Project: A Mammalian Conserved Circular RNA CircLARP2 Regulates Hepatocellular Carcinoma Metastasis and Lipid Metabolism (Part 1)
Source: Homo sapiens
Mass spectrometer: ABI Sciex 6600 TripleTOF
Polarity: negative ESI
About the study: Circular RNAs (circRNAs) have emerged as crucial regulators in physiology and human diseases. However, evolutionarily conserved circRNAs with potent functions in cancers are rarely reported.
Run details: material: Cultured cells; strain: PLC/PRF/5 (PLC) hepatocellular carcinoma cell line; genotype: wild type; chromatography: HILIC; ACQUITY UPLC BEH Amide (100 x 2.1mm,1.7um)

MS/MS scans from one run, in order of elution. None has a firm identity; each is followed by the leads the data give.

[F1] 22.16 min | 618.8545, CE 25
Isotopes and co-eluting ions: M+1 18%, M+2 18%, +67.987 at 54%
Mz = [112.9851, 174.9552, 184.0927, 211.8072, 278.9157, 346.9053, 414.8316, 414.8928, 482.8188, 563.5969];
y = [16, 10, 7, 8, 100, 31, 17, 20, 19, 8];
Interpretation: Reads as inorganic or metal-containing ion.

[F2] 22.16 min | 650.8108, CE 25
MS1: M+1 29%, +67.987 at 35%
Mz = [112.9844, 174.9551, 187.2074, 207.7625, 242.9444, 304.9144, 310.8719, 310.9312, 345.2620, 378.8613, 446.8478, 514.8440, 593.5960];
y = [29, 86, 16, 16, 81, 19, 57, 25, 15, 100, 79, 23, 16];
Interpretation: Reads as inorganic or metal-containing ion.

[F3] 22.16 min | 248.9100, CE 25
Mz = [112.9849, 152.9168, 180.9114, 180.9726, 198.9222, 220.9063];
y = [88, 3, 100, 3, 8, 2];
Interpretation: Reads as inorganic or metal-containing ion. The spectrum may be mixed.

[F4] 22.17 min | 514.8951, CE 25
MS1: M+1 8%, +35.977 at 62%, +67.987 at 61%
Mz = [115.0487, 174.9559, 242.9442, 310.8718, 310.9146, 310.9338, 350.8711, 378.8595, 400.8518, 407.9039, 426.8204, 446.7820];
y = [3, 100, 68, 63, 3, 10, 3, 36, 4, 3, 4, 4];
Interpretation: Reads as inorganic or metal-containing ion.

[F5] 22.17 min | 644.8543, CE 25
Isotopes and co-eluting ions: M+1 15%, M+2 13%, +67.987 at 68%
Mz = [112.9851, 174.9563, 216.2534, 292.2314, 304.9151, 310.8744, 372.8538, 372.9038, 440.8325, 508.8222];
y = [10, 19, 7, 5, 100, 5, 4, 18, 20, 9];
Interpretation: Reads as inorganic or metal-containing ion.

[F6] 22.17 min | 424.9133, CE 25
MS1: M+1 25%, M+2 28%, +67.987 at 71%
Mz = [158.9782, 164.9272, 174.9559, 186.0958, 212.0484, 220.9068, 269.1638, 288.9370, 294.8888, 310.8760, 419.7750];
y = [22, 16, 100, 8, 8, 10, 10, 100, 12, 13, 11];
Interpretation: Reads as inorganic or metal-containing ion.

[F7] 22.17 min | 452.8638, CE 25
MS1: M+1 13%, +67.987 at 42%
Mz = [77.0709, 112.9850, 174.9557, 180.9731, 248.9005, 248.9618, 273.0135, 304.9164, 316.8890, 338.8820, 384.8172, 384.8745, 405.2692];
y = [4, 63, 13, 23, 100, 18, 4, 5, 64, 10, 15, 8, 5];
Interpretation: Reads as inorganic or metal-containing ion.

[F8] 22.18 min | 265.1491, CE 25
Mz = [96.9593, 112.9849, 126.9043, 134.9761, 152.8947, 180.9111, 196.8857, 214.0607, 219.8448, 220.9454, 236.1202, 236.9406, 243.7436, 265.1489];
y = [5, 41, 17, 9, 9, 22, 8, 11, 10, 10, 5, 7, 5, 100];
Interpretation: Reads as inorganic or metal-containing ion. The spectrum may be mixed.

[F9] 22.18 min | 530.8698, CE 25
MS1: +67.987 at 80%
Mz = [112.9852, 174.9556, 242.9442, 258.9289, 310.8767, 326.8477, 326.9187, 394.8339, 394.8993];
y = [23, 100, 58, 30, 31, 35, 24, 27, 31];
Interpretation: Reads as inorganic or metal-containing ion.

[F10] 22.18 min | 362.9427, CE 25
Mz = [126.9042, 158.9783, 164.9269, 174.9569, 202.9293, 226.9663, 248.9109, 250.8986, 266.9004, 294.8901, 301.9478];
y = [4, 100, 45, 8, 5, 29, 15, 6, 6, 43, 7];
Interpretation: Reads as inorganic or metal-containing ion. The spectrum may be mixed.

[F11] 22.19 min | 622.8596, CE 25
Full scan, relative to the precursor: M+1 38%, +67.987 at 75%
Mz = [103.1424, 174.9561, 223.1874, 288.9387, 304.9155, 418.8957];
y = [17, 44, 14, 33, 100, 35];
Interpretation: Reads as inorganic or metal-containing ion.

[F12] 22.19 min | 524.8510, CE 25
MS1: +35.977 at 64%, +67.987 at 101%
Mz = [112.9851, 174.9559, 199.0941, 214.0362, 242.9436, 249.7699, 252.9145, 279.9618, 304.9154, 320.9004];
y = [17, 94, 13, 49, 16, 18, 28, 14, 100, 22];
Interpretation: Reads as inorganic or metal-containing ion.

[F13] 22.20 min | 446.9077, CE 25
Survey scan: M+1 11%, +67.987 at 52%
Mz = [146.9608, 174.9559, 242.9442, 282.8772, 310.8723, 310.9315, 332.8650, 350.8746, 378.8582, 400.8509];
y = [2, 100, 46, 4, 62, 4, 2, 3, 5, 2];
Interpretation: Reads as inorganic or metal-containing ion.

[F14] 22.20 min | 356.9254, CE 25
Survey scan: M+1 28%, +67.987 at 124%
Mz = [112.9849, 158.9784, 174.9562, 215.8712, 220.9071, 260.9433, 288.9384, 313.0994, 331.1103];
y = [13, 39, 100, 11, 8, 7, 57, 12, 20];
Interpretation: Reads as inorganic or metal-containing ion.

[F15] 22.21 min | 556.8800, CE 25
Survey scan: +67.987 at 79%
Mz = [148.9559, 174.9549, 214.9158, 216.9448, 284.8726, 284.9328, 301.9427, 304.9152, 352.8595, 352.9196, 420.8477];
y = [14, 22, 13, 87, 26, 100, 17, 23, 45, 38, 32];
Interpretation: Reads as inorganic or metal-containing ion.

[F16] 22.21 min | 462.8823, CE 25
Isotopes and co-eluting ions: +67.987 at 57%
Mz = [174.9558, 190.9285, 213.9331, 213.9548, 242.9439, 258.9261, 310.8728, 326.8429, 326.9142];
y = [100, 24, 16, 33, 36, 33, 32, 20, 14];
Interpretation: Reads as inorganic or metal-containing ion.

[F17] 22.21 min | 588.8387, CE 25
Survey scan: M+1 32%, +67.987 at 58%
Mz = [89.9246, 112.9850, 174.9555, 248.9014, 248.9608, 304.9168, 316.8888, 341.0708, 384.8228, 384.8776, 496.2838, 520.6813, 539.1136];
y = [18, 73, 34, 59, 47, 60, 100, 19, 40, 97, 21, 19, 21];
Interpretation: Reads as inorganic or metal-containing ion.

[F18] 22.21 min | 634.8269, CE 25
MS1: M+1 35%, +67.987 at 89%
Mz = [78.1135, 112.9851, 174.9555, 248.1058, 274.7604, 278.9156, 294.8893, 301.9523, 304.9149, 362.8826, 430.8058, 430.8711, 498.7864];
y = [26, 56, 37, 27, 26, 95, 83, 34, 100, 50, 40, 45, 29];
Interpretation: Reads as inorganic or metal-containing ion.

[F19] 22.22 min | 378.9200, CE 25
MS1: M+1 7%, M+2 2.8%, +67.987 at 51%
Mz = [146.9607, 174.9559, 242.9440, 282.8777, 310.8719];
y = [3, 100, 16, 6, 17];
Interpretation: Reads as inorganic or metal-containing ion.

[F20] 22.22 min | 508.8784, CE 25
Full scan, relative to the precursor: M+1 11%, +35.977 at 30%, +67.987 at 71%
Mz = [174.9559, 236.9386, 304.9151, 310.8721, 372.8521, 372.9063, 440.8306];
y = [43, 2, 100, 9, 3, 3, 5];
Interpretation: Reads as inorganic or metal-containing ion.

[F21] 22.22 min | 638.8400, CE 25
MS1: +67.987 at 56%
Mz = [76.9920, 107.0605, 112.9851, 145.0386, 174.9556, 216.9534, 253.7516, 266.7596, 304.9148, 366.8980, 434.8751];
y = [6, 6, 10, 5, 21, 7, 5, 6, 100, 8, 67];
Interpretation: Reads as inorganic or metal-containing ion.

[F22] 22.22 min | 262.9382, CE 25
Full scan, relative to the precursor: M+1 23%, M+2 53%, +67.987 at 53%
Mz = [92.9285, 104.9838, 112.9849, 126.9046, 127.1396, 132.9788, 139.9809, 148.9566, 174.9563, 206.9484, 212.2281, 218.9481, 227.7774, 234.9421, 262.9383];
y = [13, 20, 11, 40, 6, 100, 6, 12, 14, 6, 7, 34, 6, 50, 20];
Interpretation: Reads as inorganic or metal-containing ion.

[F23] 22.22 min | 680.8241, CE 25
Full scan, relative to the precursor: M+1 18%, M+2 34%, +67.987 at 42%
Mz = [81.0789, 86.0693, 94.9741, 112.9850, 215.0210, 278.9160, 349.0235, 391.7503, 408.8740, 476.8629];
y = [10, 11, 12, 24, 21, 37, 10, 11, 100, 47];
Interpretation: Reads as inorganic or metal-containing ion.

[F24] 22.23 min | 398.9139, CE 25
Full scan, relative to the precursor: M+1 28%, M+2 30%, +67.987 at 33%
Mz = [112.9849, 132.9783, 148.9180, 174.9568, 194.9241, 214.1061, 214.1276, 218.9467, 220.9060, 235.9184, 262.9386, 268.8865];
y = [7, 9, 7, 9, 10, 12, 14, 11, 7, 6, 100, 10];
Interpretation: Reads as inorganic or metal-containing ion.

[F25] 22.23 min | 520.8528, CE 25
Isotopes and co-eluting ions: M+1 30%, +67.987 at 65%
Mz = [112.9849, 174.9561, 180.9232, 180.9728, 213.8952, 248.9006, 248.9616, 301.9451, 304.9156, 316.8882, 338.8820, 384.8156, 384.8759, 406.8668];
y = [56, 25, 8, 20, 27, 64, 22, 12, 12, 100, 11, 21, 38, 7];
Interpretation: Reads as inorganic or metal-containing ion.
